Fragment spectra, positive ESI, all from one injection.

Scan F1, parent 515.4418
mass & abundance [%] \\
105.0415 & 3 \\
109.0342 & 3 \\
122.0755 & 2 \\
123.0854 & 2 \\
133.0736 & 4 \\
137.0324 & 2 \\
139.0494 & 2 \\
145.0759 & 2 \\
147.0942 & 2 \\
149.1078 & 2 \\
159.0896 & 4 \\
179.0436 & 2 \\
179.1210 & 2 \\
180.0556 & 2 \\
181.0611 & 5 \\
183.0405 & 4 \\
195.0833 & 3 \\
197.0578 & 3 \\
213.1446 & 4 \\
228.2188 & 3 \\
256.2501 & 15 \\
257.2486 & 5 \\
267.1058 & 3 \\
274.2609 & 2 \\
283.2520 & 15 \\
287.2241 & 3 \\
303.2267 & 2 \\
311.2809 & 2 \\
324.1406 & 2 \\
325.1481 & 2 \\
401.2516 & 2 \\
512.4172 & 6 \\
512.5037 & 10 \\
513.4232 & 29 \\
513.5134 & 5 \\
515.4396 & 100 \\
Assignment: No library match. Formula: undetermined. Fragments with one fitting formula: 149.1078 C9H13N2+. RT = 10.7 min

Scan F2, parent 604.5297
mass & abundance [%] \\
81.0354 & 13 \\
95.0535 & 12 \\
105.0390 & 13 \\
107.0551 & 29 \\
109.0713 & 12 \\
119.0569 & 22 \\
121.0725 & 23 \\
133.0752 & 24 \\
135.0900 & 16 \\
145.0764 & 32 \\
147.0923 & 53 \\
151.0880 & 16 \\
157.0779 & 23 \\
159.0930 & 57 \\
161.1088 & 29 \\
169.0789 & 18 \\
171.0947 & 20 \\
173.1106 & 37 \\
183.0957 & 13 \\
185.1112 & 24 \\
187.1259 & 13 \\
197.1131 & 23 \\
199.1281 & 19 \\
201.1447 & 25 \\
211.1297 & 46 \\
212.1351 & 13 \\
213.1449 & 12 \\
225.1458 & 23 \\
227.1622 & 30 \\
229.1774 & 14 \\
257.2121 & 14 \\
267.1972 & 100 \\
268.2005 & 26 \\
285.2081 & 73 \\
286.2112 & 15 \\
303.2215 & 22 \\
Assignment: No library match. Formula: undetermined. RT = 10.1 min

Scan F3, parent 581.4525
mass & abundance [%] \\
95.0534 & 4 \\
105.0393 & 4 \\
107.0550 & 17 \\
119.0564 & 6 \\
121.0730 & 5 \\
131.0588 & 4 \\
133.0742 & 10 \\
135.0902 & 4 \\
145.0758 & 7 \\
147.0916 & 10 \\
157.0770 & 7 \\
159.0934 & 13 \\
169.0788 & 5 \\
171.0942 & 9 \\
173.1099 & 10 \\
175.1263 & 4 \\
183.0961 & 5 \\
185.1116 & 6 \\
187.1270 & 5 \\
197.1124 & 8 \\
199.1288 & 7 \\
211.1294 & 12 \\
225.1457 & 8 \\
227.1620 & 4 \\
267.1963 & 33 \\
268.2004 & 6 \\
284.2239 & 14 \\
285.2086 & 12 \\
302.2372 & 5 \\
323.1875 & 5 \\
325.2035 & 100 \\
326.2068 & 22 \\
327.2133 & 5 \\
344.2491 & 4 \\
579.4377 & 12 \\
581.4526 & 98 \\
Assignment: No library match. Formula: undetermined. RT = 10.1 min

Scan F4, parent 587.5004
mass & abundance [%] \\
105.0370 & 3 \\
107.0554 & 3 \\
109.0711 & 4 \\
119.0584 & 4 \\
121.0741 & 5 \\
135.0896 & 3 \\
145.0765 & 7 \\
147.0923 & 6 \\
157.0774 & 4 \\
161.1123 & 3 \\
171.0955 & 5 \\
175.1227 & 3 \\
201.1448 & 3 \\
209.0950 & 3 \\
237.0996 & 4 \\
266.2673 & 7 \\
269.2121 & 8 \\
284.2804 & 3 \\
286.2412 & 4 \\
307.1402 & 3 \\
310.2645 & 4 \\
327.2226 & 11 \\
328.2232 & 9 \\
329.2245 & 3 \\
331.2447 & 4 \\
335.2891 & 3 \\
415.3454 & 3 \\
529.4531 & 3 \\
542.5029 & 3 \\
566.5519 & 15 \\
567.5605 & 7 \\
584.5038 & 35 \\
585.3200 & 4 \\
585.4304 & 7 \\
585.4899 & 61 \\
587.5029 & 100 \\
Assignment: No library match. Formula: undetermined. RT = 11.2 min

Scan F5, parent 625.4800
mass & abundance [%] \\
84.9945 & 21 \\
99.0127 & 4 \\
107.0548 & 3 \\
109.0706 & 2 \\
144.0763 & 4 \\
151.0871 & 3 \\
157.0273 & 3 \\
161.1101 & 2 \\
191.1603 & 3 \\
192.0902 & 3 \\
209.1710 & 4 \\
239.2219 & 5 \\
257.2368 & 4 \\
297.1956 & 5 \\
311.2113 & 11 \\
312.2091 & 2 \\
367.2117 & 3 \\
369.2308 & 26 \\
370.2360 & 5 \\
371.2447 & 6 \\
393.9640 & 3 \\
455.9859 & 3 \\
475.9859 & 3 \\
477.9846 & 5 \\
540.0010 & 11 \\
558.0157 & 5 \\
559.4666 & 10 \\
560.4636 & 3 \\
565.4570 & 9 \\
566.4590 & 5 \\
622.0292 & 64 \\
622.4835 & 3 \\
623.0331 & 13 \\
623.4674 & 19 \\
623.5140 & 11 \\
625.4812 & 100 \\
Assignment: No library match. Formula: undetermined. Losses from the precursor: C2H4O2 to 565.4570. Fragments with one fitting formula: 144.0763 C5H10N3O2+. RT = 10.7 min

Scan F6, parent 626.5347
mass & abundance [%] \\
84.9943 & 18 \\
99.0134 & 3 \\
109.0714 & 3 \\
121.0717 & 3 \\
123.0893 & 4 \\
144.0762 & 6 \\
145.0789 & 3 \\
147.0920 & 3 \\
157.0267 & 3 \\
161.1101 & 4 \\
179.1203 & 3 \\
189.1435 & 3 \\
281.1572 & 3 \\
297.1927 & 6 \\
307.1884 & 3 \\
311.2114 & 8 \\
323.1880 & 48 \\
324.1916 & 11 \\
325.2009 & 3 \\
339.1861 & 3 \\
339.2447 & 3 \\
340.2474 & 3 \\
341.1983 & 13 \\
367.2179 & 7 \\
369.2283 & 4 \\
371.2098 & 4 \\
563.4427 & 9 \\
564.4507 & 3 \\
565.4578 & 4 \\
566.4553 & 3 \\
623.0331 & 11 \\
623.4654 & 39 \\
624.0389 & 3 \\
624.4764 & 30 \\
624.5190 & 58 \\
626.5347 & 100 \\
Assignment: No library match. Formula: undetermined. Fragments with one fitting formula: 144.0762 C5H10N3O2+. RT = 10.4 min

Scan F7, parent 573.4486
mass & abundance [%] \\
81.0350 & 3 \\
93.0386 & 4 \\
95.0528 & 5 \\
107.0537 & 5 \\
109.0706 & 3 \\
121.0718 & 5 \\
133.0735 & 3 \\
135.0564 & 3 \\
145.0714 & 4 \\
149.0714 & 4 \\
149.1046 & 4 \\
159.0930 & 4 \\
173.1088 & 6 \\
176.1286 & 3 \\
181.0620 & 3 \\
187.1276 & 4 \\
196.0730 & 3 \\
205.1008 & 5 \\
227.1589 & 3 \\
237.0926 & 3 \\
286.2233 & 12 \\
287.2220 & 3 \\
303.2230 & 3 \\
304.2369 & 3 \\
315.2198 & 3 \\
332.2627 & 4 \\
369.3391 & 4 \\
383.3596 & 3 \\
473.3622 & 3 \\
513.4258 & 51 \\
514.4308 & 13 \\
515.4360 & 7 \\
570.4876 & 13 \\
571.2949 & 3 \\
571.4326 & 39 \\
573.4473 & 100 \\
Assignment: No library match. Formula: undetermined. Losses from the precursor: C2H4O2 to 513.4258. RT = 10.7 min

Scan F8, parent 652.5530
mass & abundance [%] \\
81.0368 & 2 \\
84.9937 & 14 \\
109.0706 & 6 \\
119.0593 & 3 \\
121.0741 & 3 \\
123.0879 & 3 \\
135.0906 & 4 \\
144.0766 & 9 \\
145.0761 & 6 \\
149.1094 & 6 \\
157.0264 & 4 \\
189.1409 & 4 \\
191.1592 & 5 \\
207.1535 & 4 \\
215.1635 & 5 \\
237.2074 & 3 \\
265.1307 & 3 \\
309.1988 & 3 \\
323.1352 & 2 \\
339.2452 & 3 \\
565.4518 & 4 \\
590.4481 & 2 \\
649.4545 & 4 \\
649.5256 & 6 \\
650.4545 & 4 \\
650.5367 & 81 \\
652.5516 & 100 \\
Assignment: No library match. Formula: undetermined. Fragments with one fitting formula: 144.0766 C5H10N3O2+. RT = 11.2 min

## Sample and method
Species: Sarcophyton glaucum
MS platform: maXis
Preparation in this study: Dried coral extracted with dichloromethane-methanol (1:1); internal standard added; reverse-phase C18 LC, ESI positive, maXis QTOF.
This injection: method: C18 reverse phase, ESI positive, maXis; material: soft coral tissue, dried; latitude and longitude as deposited: 7.27 N, 134.53 E; extract: dichloromethane-methanol (1:1); genotype: clade D
Data set: Sarcophyton coral samples from Palau
Keywords: coral
MassIVE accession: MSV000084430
